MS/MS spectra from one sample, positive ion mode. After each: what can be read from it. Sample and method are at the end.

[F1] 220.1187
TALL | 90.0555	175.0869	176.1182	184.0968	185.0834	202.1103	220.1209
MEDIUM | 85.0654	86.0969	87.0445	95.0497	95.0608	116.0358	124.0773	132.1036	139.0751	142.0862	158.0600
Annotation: [M+H]+ of C9H17NO5, probably pantothenic acid, CC(C)(CO)C(O)C(=O)NCCC(=O)O. Elutes at 0.7 min.

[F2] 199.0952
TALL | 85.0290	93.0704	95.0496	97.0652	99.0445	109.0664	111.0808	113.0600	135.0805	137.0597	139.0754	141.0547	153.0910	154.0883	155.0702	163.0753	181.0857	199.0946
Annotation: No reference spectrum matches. Formula: undetermined. Mass differences fit H2O to 181.0857, 2 H2O to 163.0753, C2H4O2 to 139.0754, CH2O2 + H2O to 135.0805. By mass alone: 155.0702 C8H11O3+, 141.0547 C7H9O3+, 135.0805 C9H11O+, 113.0600 C6H9O2+, 111.0808 C7H11O+, 99.0445 C5H7O2+, 97.0652 C6H9O+, 95.0496 C6H7O+, 93.0704 C7H9+, 85.0290 C4H5O2+. Elutes at 0.6 min.

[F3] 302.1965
TALL | 102.0917 [C5H12NO+]	202.1073 [C9H16NO4+ (loss of C6H12O)]	302.1959 [C15H28NO5+ precursor]
MEDIUM | 86.0970 [C5H12N+]	123.1170 [C9H15+ (loss of C6H13NO5)]	145.0496 [C6H9O4+ (loss of C9H19NO)]	162.0760 [C6H12NO4+ (loss of C9H16O)]	203.1110
SHORT | 81.0704 [C6H9+]	84.0814 [C5H10N+]	85.0290 [C4H5O2+]	85.0653 [C5H9O+]	99.0445 [C5H7O2+]	109.0289 [C6H5O2+ (loss of C9H23NO3)]	143.1177	151.0388 [C8H7O3+ (loss of C7H21NO2)]	173.0123	191.0223
Annotation: Tentatively CC1(C)CC(O)CC(C)(C)N1CCOC(=O)CCC(=O)O (C15H27NO5, [M+H]+). Confidence 0.56. Elutes at 0.6 min.
Possible structures for C15H27NO5 [M+H]+ (probability): CC1(C)CC(O)CC(C)(C)N1CCOC(=O)CCC(=O)O: 0.56; CC1(C)CC(OC(=O)CCC(=O)O)CC(C)(C)N1CCO: 0.05; not listed: 0.39

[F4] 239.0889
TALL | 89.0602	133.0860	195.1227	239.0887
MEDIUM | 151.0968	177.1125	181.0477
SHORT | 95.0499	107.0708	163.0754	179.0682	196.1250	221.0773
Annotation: The ion is C10H16NaO5+. A better scan would help confirm this. Elutes at 0.7 min.

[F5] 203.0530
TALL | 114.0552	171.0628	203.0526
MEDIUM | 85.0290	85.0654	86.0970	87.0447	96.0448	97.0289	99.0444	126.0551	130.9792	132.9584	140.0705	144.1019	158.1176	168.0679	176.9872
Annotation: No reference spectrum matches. Formula: undetermined. By mass alone: 126.0551 C6H8NO2+, 96.0448 C5H6NO+, 87.0447 C4H7O2+. Elutes at 0.5 min.

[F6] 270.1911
TALL | 87.0446 [C4H7O2+ (loss of C7H21NO4)]	175.0965 [C8H15O4+ (loss of C3H13NO2)]	182.0335	191.0387
MEDIUM | 85.0290 [C4H5O2+ (loss of C7H23NO4)]	119.0180	127.0391 [C6H7O3+ (loss of C5H21NO3)]	128.0232	131.0704 [C6H11O3+ (loss of C5H17NO3)]	140.0048	154.0205	168.0178	176.0999	193.1099	200.0471	219.0174	219.1255	237.0280
Annotation: C11H28NO6+; most likely C11H24O6 as [M+NH4]+. No structure assigned. A better scan would help confirm this. Confidence 0.74. Elutes at 0.7 min.

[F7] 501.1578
TALL | 501.1574 [C20H30NaO13+ precursor]
MEDIUM | 317.0841 [C11H18NaO9+ (loss of C9H12O4)]
SHORT | 85.0295	86.0975	125.1617	127.8670	137.0609	156.8759	169.0508	185.0452 [C8H9O5+]	206.0576 [C11H10O4+•]	207.0638 [C9H12NaO4+]	315.7559	318.0933	369.1183 [C17H21O9+ (loss of C3H9NaO4)]	459.9726	497.2661
Annotation: [M+Na]+ of C20H30O13; a weak lead is COc1cc(OC)c(OC2OC(COC3OCC(O)(CO)C3O)C(O)C(O)C2O)c(OC)c1 or something close to it. Class: Organooxygen compounds. Confidence 0.50. Elutes at 0.6 min.

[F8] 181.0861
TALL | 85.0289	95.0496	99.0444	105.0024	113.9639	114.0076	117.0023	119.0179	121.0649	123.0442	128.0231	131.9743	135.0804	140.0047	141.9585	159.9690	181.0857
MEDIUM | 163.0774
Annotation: Tentative composition C10H13O3+. Elutes at 0.7 min.

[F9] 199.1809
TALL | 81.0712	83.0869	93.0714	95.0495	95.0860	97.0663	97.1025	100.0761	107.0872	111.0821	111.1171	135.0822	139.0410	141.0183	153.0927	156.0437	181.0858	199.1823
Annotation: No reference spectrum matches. Formula: undetermined. By mass alone: 111.1171 C8H15+, 100.0761 C5H10NO+, 95.0860 C7H11+. Elutes at 0.5 min.

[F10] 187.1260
TALL | 83.0861 [C6H11+ (loss of C3H8N2S)]	88.0221 [C3H6NS+ (loss of C6H13N)]	187.1264 [C9H19N2S+ precursor]
MEDIUM | 81.0712	101.0609	111.0457	113.0246	129.0557	141.0924	167.0576
SHORT | 89.0256	95.0868	105.0495	105.0706	109.1026	119.0864	142.0687	145.1026
Annotation: [M+H]+ of C9H18N2S, probably 3-cyclohexyl-1,1-dimethylthiourea, CN(C)C(=S)NC1CCCCC1. A better scan would help confirm this. Confidence 0.71. Elutes at 0.5 min.
Possible structures for C9H18N2S [M+H]+ (probability): 3-cyclohexyl-1,1-dimethylthiourea, CN(C)C(=S)NC1CCCCC1: 0.71; not listed: 0.29

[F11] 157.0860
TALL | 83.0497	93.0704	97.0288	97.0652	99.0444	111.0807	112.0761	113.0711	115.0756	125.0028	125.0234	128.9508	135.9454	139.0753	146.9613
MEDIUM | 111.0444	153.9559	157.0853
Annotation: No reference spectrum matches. Formula: undetermined. Mass differences fit H2O to 139.0753, C2H2O to 115.0756, CH2O2 to 111.0807, C2H4O2 to 97.0652. By mass alone: 115.0756 C6H11O2+, 113.0711 C5H9N2O+, 112.0761 C6H10NO+, 111.0807 C7H11O+, 111.0444 C6H7O2+, 99.0444 C5H7O2+, 97.0652 C6H9O+, 97.0288 C5H5O2+, 93.0704 C7H9+, 83.0497 C5H7O+. Elutes at 0.5 min.

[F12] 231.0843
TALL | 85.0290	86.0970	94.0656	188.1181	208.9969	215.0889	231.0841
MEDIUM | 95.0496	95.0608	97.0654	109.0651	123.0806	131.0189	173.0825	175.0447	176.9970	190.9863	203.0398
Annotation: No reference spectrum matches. Formula: undetermined. By mass alone: 95.0608 C5H7N2+, 95.0496 C6H7O+, 94.0656 C6H8N+. Elutes at 0.7 min.

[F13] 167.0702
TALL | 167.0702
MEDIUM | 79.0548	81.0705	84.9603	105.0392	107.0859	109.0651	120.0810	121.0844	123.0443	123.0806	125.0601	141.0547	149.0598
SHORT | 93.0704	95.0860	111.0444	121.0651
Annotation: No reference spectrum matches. Formula: undetermined. Mass differences fit H2O to 149.0598, C2H2O to 125.0601, CO2 to 123.0806, C3H2O3 to 81.0705. By mass alone: 141.0547 C7H9O3+, 125.0601 C7H9O2+, 123.0806 C8H11O+, 123.0443 C7H7O2+, 121.0651 C8H9O+, 111.0444 C6H7O2+, 109.0651 C7H9O+, 107.0859 C8H11+, 95.0860 C7H11+, 93.0704 C7H9+, 81.0705 C6H9+, 79.0548 C6H7+. Elutes at 0.8 min.

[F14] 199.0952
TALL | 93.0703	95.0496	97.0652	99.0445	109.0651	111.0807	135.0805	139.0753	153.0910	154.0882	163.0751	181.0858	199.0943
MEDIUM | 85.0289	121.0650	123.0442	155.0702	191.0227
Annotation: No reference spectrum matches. Formula: undetermined. Mass differences fit H2O to 181.0858, 2 H2O to 163.0751, C2H4O2 to 139.0753, CH2O2 + H2O to 135.0805. By mass alone: 155.0702 C8H11O3+, 135.0805 C9H11O+, 123.0442 C7H7O2+, 121.0650 C8H9O+, 111.0807 C7H11O+, 109.0651 C7H9O+, 99.0445 C5H7O2+, 97.0652 C6H9O+, 95.0496 C6H7O+, 93.0703 C7H9+, 85.0289 C4H5O2+. Elutes at 0.7 min.

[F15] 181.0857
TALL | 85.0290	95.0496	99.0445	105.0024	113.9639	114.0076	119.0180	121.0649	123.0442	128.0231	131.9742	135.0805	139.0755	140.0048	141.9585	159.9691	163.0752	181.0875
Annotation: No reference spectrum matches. Formula: undetermined. Mass differences fit H2O to 163.0752, C2H2O to 139.0755, CH2O2 to 135.0805, C2H4O2 to 121.0649. By mass alone: 135.0805 C9H11O+, 123.0442 C7H7O2+, 121.0649 C8H9O+, 99.0445 C5H7O2+, 95.0496 C6H7O+, 85.0290 C4H5O2+. Elutes at 0.8 min.

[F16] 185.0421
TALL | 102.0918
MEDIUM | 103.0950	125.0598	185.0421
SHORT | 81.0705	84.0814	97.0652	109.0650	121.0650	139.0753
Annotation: The ion is C6H10NaO5+. Another ion of the same compound would help confirm this. Much of the strong signal is not assigned to this ion. Elutes at 0.7 min.

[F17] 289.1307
TALL | 230.0811 [C13H12NO3+ (loss of CH5N3)]	257.1106	289.1294 [C14H17N4O3+ precursor]
MEDIUM | 85.0290 [C4H5O2+]	86.0970 [C5H12N+]	102.0917 [C5H12NO+ (loss of C9H5N3O2)]	123.0443 [C7H7O2+ (loss of C7H10N4O)]	127.0393 [C6H7O3+ (loss of C8H10N4)]	135.0441 [C8H7O2+ (loss of C6H10N4O)]	139.0390 [C7H7O3+ (loss of C7H10N4)]	173.1294	176.1183 [C10H14N3+ (loss of C4H3NO3)]	186.1495	200.0472 [C12H8O3+•]	212.0709 [C13H10NO2+ (loss of CH7N3O)]	214.1049	231.0850	271.1235
Annotation: C14H17N4O3+; most likely C14H16N4O3 as [M+H]+. No structure assigned. Confidence 0.73. Elutes at 0.6 min.

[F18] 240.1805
TALL | 89.0602 [C4H9O2+ (loss of C6H17NO3)]	133.0859	195.1226 [C8H19O5+ (loss of C2H7N)]
MEDIUM | 107.0706 [C4H11O3+ (loss of C6H15NO2)]	177.1121 [C8H17O4+ (loss of C2H9NO)]	196.1257
SHORT | 151.0964 [C6H15O4+ (loss of C4H11NO)]
Annotation: [M+NH4]+ of C10H22O5, probably 3,6,9,12-Tetraoxatetradecan-1-ol, CCOCCOCCOCCOCCO. Class: Organooxygen compounds. Confidence 0.73. Elutes at 0.6 min.
Possible structures for C10H22O5 [M+NH4]+ (probability): 3,6,9,12-Tetraoxatetradecan-1-ol, CCOCCOCCOCCOCCO: 0.73; not listed: 0.27

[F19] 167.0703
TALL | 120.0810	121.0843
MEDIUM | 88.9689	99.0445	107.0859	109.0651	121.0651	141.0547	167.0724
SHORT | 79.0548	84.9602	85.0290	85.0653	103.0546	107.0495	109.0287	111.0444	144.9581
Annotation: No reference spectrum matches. Formula: undetermined. Mass differences fit CH2O2 to 121.0651. By mass alone: 141.0547 C7H9O3+, 121.0651 C8H9O+, 109.0651 C7H9O+, 107.0859 C8H11+, 99.0445 C5H7O2+. Elutes at 0.5 min.

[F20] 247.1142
TALL | 215.0889 [C8H16NaO5+ (loss of CH4O)]	247.1148 [C9H20NaO6+ precursor]
MEDIUM | 177.0070	191.0225	216.0923	219.0174	237.0280
SHORT | 86.0969	155.1068	158.9965	167.1066	173.0121	185.1171	201.1233
Annotation: Tentative composition C9H20NaO6+. A better scan would help confirm this. Confidence 0.75. Elutes at 0.8 min.

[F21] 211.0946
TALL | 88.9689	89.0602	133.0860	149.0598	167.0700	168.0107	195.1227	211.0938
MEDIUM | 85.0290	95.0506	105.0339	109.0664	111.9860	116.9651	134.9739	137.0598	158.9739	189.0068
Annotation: Tentative composition C9H16NaO4+. A better scan would help confirm this. Elutes at 0.6 min.

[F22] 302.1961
TALL | 102.0917 [C5H12NO+]	123.1170 [C9H15+ (loss of C6H13NO5)]	302.1959 [C15H28NO5+ precursor]
MEDIUM | 81.0704 [C6H9+]	103.0949	202.1073 [C9H16NO4+ (loss of C6H12O)]
SHORT | 84.0813 [C5H10N+]	124.1202	128.1071	145.0494	151.0389	162.0760 [C6H12NO4+ (loss of C9H16O)]	200.1279
Annotation: [M+H]+ of C15H27NO5; a weak lead is CC1(C)CC(OC(=O)CCC(=O)O)CC(C)(C)N1CCO or something close to it. Confidence 0.51. Elutes at 0.6 min.
Possible structures for C15H27NO5 [M+H]+ (probability): CC1(C)CC(O)CC(C)(C)N1CCOC(=O)CCC(=O)O: 0.30; CC1(C)CC(OC(=O)CCC(=O)O)CC(C)(C)N1CCO: 0.30; not listed: 0.40

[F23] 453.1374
TALL | 123.0442 [C7H7O2+]	139.0389 [C7H7O3+]	165.0547 [C9H9O3+]	291.0859 [C15H15O6+ (loss of C6H10O5)]
MEDIUM | 140.0442	147.0440 [C9H7O2+]	163.0408	292.0936
SHORT | 151.0409	166.0594	207.0681
Annotation: [M+H]+ of C21H24O11; a weak lead is Catechin 7-O-glucopyranoside, OCC1OC(Oc2cc(O)c3c(c2)OC(c2ccc(O)c(O)c2)C(O)C3)C(O)C(O)C1O or something close to it. Class: Flavonoids. Confidence 0.50. Elutes at 0.7 min.
Possible structures for C21H24O11 [M+H]+ (probability): Catechin 7-O-glucopyranoside, OCC1OC(Oc2cc(O)c3c(c2)OC(c2ccc(O)c(O)c2)C(O)C3)C(O)C(O)C1O: 0.50; Catechin-5-O-glucoside, OCC1OC(Oc2cc(O)cc3c2CC(O)C(c2ccc(O)c(O)c2)O3)C(O)C(O)C1O: 0.17; Catechin 4'-O-glucopyranoside, OCC1OC(Oc2ccc(C3Oc4cc(O)cc(O)c4CC3O)cc2O)C(O)C(O)C1O: 0.07; Catechin 3'-glucoside, OCC1OC(Oc2cc(C3Oc4cc(O)cc(O)c4CC3O)ccc2O)C(O)C(O)C1O: 0.05; not listed: 0.21

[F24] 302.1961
TALL | 102.0917 [C5H12NO+]	123.1170 [C9H15+ (loss of C6H13NO5)]	302.1959 [C15H28NO5+ precursor]
MEDIUM | 81.0704 [C6H9+]	103.0950
SHORT | 84.0813	124.1202	128.1071 [C7H14NO+ (loss of C8H14O4)]	151.0389 [C8H7O3+ (loss of C7H21NO2)]
Annotation: Tentatively CC1(C)CC(OC(=O)CCC(=O)O)CC(C)(C)N1CCO (C15H27NO5, [M+H]+). Confidence 0.66. Elutes at 0.7 min.
Possible structures for C15H27NO5 [M+H]+ (probability): CC1(C)CC(OC(=O)CCC(=O)O)CC(C)(C)N1CCO: 0.66; CC1(C)CC(O)CC(C)(C)N1CCOC(=O)CCC(=O)O: 0.05; CCON1C(C)(C)CC(OC(=O)CCC(=O)O)CC1(C)C: 0.04; CC(O)N1C(C)(C)CC(OC(=O)CCC(=O)O)CC1(C)C: 0.03; not listed: 0.22

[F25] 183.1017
TALL | 81.0705 [C6H9+ (loss of C4H6O3)]	95.0496 [C6H7O+ (loss of C4H8O2)]	95.0870	99.0455	105.0339 [C7H5O+ (loss of C3H10O2)]	109.1015 [C8H13+ (loss of C2H2O3)]	123.0443 [C7H7O2+ (loss of C3H8O)]	123.0808 [C8H11O+ (loss of C2H4O2)]	125.0598 [C7H9O2+ (loss of C3H6O)]	137.0963 [C9H13O+ (loss of CH2O2)]	153.0185	153.0566	155.0704 [C8H11O3+ (loss of C2H4)]	157.0496	165.0933	170.0599
MEDIUM | 93.0705 [C7H9+ (loss of C3H6O3)]	97.0654 [C6H9O+ (loss of C4H6O2)]
Annotation: C10H15O3+; most likely C10H14O3 as [M+H]+. No structure assigned. Confidence 0.84. Elutes at 0.5 min.

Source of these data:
Listed for the study as a whole: Homo sapiens, environmental samples
Instrument: Orbitrap (Q-Exactive)
Preparation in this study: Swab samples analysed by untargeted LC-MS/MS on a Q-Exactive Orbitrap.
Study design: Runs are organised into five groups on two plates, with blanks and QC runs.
Material: swab
MassIVE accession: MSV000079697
